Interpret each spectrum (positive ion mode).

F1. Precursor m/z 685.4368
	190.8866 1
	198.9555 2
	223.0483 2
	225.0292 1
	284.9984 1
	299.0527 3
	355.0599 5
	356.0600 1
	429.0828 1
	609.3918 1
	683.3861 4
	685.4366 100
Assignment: The ion is C42H63NaO4P+. Another ion of the same compound would help confirm this. tR 7.4 min.

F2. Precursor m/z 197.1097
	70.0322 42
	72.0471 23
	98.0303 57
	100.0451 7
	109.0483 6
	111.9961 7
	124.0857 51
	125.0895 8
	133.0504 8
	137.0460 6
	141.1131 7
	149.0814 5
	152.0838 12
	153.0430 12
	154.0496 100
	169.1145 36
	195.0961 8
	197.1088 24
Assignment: Mass differences fit CO to 169.1145. tR 7.1 min.

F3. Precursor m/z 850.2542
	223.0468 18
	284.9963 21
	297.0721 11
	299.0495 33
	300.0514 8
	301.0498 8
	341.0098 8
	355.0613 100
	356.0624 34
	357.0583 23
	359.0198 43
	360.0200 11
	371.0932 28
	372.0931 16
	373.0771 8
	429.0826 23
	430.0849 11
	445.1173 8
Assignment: Tentative composition C42H44NO18+. Another ion of the same compound would help confirm this. tR 7.6 min.
Assigned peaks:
  223.0468: C10H9NO5+•
  284.9963: C6H7NO12+•
  360.0200: C12H10NO12+
  372.0931: C15H18NO10+
  373.0771: C15H17O11+
  429.0826: C21H17O10+
  445.1173: C15H25O15+

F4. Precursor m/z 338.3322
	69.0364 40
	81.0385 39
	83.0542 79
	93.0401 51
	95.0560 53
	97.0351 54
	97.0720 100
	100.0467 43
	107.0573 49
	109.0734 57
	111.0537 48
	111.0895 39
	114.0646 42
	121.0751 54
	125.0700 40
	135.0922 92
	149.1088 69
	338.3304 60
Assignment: By mass alone: 135.0922 C8H11N2+. tR 6.7 min.

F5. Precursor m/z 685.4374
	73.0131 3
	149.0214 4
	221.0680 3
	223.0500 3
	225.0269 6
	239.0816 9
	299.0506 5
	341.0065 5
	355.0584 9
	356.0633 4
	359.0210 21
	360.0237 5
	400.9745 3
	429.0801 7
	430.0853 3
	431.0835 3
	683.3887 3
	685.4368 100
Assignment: Tentative composition C42H63NaO4P+. Another ion of the same compound would help confirm this. tR 8.8 min.

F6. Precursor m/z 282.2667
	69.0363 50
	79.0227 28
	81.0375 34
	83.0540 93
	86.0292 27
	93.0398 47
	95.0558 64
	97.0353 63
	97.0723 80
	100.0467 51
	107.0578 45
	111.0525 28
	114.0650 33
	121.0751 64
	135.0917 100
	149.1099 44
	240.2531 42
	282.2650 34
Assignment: No confident match or formula. tR 5.9 min.

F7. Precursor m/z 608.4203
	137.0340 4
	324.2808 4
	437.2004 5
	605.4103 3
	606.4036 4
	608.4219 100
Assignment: Tentative composition C31H64NO6P2+. A better scan would help confirm this. tR 7.9 min.

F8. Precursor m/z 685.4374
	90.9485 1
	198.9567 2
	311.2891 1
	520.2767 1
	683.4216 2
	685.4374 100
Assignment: The ion is C42H63NaO4P+. Another ion of the same compound would help confirm this. tR 8.2 min.

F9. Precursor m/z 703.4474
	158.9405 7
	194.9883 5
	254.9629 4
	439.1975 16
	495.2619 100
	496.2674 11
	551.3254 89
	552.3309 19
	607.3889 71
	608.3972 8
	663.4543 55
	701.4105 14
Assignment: Tentative composition C42H65NaO5P+. tR 8.5 min.
Assigned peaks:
  495.2619: C28H41NaO4P+
  551.3254: C32H49NaO4P+
  607.3889: C36H57NaO4P+ loss of C6H8O
  663.4543: C42H64O4P+ loss of HNaO

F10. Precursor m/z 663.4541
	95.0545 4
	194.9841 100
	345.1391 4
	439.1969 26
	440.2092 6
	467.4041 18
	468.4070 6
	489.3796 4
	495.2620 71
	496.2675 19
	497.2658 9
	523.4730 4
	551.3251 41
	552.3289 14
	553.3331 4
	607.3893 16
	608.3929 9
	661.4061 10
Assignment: [M+H]+ of C42H63O4P; a weak lead is Tris(2,4-di-tert-butylphenyl)phosphate, CC(C)(C)c1ccc(OP(=O)(Oc2ccc(C(C)(C)C)cc2C(C)(C)C)Oc2ccc(C(C)(C)C)cc2C(C)(C)C)c(C(C)(C)C)c1 or something close to it. tR 7.5 min.

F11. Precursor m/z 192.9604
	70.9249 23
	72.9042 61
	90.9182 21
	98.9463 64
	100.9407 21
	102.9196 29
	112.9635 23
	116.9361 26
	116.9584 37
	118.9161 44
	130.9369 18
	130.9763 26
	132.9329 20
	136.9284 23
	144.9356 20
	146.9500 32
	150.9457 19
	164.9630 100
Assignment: Reads as inorganic or metal-containing ion. tR 9.5 min.

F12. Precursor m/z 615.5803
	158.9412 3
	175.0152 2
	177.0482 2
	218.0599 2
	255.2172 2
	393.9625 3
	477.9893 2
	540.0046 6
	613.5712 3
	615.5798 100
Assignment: Tentative composition C38H76N2NaO2+. A better scan would help confirm this. tR 8.8 min.

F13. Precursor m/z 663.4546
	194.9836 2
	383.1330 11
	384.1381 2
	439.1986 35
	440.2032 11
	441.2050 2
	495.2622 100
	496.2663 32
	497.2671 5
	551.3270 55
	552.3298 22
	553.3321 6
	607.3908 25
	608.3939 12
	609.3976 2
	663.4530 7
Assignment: The ion is C42H64O4P+. A better scan would help confirm this. tR 8.3 min.

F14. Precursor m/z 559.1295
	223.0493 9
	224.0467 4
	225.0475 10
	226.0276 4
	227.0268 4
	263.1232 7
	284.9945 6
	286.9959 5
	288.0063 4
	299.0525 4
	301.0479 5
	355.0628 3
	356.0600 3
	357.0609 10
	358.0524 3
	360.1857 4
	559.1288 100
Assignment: Tentative composition C26H25ClN6NaO3S+. A better scan would help confirm this. tR 6.2 min.
Assigned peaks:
  226.0276: C8H8N3O3S+
  299.0525: C20H11OS+
  559.1288: C26H25ClN6NaO3S+ precursor
Chance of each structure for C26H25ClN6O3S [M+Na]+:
  N#CCCN(C1CCCC1)S(=O)(=O)c1ccc(Nc2ncc3c(n2)-c2ccc(Cl)cc2NC(=O)C3)cc1, p=0.08
  [C-]#[N+]CCN(C1CCCC1)S(=O)(=O)c1ccc(Nc2ncc3c(n2)-c2ccc(Cl)cc2NC(=O)C3)cc1, p=0.03
  not listed, p=0.89

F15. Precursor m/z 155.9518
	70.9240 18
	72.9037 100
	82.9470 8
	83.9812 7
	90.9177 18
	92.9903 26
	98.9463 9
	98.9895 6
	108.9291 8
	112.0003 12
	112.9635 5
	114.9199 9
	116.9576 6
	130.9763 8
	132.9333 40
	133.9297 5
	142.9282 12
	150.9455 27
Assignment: Reads as inorganic or metal-containing ion. tR 9.5 min.

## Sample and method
Species named by the depositors: Skin microbe isolates
MS platform: impact HD
Material: culture extract of skin isolate
Setting: human skin isolate
Medium: TSB
Extract: SPE HLB, 100% MeOH elution
Study: Human Skin Microbiome Isolates
Keywords: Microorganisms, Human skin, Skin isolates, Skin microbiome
